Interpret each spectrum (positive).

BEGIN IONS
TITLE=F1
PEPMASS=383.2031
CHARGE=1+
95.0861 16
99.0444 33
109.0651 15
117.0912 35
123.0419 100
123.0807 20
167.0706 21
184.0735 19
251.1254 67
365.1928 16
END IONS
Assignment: Mass differences fit H2O to 365.1928. Low-mass fragments fit 123.0807 C8H11O+, 117.0912 C6H13O2+, 109.0651 C7H9O+, 99.0444 C5H7O2+, 95.0861 C7H11+. No formula scored well. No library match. Elutes at 193 s.

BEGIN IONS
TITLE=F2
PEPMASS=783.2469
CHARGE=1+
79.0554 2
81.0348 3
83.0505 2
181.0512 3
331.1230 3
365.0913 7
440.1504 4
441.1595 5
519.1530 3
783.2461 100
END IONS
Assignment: Likely formula C37H44O17 ([M+Na]+, ion C37H44NaO17+). This scan alone may not settle the call. Elutes at 194 s.
Ranked candidates for C37H44O17 [M+Na]+: COc1cc(C(=O)OCC2OC(Oc3c(OC)cc(C4OCC5C(c6cc(OC)c(O)c(OC)c6)OCC45)cc3OC)C(O)C(O)C2O)cc(OC)c1O (in silico), p=15%; other, p=85%
Peaks: m/z 783.2461 C37H44NaO17+ precursor; m/z 519.1530 C16H32NaO17+; m/z 365.0913 C10H21O14+; m/z 331.1230 C11H23O11+

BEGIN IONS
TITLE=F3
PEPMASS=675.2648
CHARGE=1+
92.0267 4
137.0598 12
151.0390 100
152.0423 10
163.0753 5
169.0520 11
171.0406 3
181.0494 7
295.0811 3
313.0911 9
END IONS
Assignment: [M+H]+ of C34H42O14; a weak lead is COc1cc(CC(CO)C(CO)Cc2ccc(OC3OC(COC(=O)c4ccc(O)c(OC)c4)C(O)C(O)C3O)c(OC)c2)ccc1O or something close to it. Class: Lignan glycosides. Elutes at 194 s.
Ranked candidates for C34H42O14 [M+H]+: COc1cc(CC(CO)C(CO)Cc2ccc(OC3OC(COC(=O)c4ccc(O)c(OC)c4)C(O)C(O)C3O)c(OC)c2)ccc1O, p=41%; other, p=59%
Peaks: m/z 313.0911 C14H17O8+; m/z 181.0494 C9H9O4+; m/z 163.0753 C10H11O2+; m/z 151.0390 C8H7O3+; m/z 137.0598 C8H9O2+

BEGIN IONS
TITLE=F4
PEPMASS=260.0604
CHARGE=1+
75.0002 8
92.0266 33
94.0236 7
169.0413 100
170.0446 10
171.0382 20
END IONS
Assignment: Candidate ion formulas, none certain: C12H16Cl2NO+ (63% of fragment height). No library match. Elutes at 195 s.

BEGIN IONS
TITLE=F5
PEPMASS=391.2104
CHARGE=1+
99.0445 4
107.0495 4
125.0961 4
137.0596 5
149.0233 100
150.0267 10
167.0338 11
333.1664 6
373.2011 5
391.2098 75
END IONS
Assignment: The ion is C22H31O6+. This scan alone may not settle the call. Elutes at 196 s.
Peaks: m/z 391.2098 C22H31O6+ precursor; m/z 373.2011 C22H29O5+ loss of H2O; m/z 167.0338 C8H7O4+; m/z 149.0233 C8H5O3+; m/z 137.0596 C8H9O2+

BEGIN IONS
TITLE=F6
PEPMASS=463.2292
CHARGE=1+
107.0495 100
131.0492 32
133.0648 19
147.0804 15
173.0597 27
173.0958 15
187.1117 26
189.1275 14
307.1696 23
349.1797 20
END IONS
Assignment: Low-mass fragments fit 107.0495 C7H7O+. Candidate ion formulas, none certain: C21H39N2O5S2+ (100% of fragment height). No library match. Elutes at 197 s.

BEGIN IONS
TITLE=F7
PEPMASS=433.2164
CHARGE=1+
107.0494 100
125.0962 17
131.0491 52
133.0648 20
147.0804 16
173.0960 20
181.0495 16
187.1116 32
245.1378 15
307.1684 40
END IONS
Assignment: Low-mass fragments fit 125.0962 C8H13O+, 107.0494 C7H7O+. No formula scored well. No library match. Elutes at 197 s.

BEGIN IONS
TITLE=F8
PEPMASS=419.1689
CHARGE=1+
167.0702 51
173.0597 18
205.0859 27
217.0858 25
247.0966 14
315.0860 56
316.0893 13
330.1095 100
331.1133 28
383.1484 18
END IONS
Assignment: Likely syringaresinol, COc1cc(C2OCC3C(c4cc(OC)c(O)c(OC)c4)OCC23)cc(OC)c1O or a close isomer (C22H26O8, [M+H]+). Elutes at 198 s.
Ranked candidates for C22H26O8 [M+H]+: syringaresinol, COc1cc(C2OCC3C(c4cc(OC)c(O)c(OC)c4)OCC23)cc(OC)c1O, p=33%; other, p=67%
Peaks: m/z 383.1484 C22H23O6+ loss of 2 H2O; m/z 330.1095 C18H18O6+•; m/z 315.0860 C17H15O6+ loss of C5H12O2; m/z 247.0966 C14H15O4+ loss of C8H12O4; m/z 217.0858 C13H13O3+; m/z 205.0859 C12H13O3+; m/z 173.0597 C11H9O2+; m/z 167.0702 C9H11O3+

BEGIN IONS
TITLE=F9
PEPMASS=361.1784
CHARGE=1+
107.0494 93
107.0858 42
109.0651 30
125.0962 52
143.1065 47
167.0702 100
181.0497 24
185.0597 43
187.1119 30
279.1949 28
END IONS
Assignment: Low-mass fragments fit 125.0962 C8H13O+, 109.0651 C7H9O+, 107.0858 C8H11+, 107.0494 C7H7O+. Candidate ion formulas, none certain: C17H30O6P+ (100% of fragment height); C24H25O3+ (91% of fragment height). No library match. Elutes at 199 s.

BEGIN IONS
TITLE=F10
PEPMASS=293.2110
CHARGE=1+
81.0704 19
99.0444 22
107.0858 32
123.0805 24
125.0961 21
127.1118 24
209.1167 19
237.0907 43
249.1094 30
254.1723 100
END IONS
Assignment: The ion is C18H29O3+. Elutes at 199 s.
Peaks: m/z 209.1167 C12H17O3+ loss of C6H12; m/z 127.1118 C8H15O+ loss of C10H14O2; m/z 125.0961 C8H13O+ loss of C10H16O2; m/z 123.0805 C8H11O+ loss of C10H18O2; m/z 107.0858 C8H11+ loss of C10H18O3; m/z 99.0444 C5H7O2+ loss of C13H22O; m/z 81.0704 C6H9+

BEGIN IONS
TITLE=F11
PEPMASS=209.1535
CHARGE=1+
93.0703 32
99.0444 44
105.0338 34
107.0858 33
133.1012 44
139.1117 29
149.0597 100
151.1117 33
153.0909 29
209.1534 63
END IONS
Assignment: Likely formula C13H20O2 ([M+H]+, ion C13H21O2+). Elutes at 200 s.
Ranked candidates for C13H20O2 [M+H]+: CC(=O)C=CC12OC1(C)CCCC2(C)C, p=9%; CC1=CC(=O)CC(C)(C)C1C=CC(C)O, p=6%; other, p=85%
Peaks: m/z 209.1534 C13H21O2+ precursor; m/z 153.0909 C9H13O2+ loss of C4H8; m/z 151.1117 C10H15O+ loss of C3H6O; m/z 139.1117 C9H15O+ loss of C4H6O; m/z 133.1012 C10H13+ loss of C3H8O2; m/z 107.0858 C8H11+ loss of C5H10O2; m/z 105.0338 C7H5O+ loss of C6H16O; m/z 99.0444 C5H7O2+ loss of C8H14; m/z 93.0703 C7H9+ loss of C6H12O2

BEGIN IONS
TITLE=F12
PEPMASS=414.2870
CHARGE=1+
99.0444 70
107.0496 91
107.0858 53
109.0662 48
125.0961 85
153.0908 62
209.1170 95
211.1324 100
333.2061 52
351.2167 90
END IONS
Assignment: Best ion formula, uncertain: C22H40NO6+. This scan alone may not settle the call. Elutes at 200 s.
Peaks: m/z 351.2167 C20H31O5+ loss of C2H9NO; m/z 333.2061 C20H29O4+ loss of C2H11NO2; m/z 211.1324 C12H19O3+; m/z 209.1170 C12H17O3+; m/z 153.0908 C9H13O2+; m/z 125.0961 C8H13O+; m/z 107.0858 C8H11+; m/z 107.0496 C7H7O+; m/z 99.0444 C5H7O2+

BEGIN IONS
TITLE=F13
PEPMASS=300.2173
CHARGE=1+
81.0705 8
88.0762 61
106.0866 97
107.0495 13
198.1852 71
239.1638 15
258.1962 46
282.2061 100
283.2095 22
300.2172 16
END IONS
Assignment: Best ion formula, uncertain: C16H30NO4+. This scan alone may not settle the call. Elutes at 200 s.
Peaks: m/z 300.2172 C16H30NO4+ precursor; m/z 282.2061 C16H28NO3+ loss of H2O; m/z 239.1638 C14H23O3+ loss of C2H7NO; m/z 198.1852 C12H24NO+ loss of C4H6O3; m/z 107.0495 C7H7O+ loss of C9H23NO3; m/z 106.0866 C4H12NO2+ loss of C12H18O2; m/z 88.0762 C4H10NO+; m/z 81.0705 C6H9+

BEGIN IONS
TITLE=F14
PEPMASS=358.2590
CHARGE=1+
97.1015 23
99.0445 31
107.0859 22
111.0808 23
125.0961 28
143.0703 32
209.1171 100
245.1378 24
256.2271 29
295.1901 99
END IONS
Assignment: Best ion formula, uncertain: C19H36NO5+. This scan alone may not settle the call. Elutes at 202 s.
Peaks: m/z 295.1901 C17H27O4+ loss of C2H9NO; m/z 256.2271 C15H30NO2+ loss of C4H6O3; m/z 245.1378 C12H21O5+ loss of C7H15N; m/z 143.0703 C7H11O3+; m/z 125.0961 C8H13O+; m/z 111.0808 C7H11O+; m/z 107.0859 C8H11+; m/z 99.0445 C5H7O2+; m/z 97.1015 C7H13+

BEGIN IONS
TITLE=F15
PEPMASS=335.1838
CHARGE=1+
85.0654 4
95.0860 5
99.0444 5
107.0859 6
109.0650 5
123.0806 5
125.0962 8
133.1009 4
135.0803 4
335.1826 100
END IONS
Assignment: Best ion formula, uncertain: C17H28NaO5+. This scan alone may not settle the call. Elutes at 202 s.
Peaks: m/z 335.1826 C17H28NaO5+ precursor; m/z 135.0803 C9H11O+; m/z 133.1009 C10H13+; m/z 125.0962 C8H13O+; m/z 123.0806 C8H11O+; m/z 109.0650 C7H9O+; m/z 107.0859 C8H11+; m/z 99.0444 C5H7O2+; m/z 95.0860 C7H11+; m/z 85.0654 C5H9O+

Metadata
Listed for the study as a whole: Homo sapiens, environmental samples
Instrument: Orbitrap (Q-Exactive)
Study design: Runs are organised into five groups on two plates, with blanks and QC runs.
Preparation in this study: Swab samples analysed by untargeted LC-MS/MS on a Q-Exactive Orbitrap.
Sample: material: swab
Accession: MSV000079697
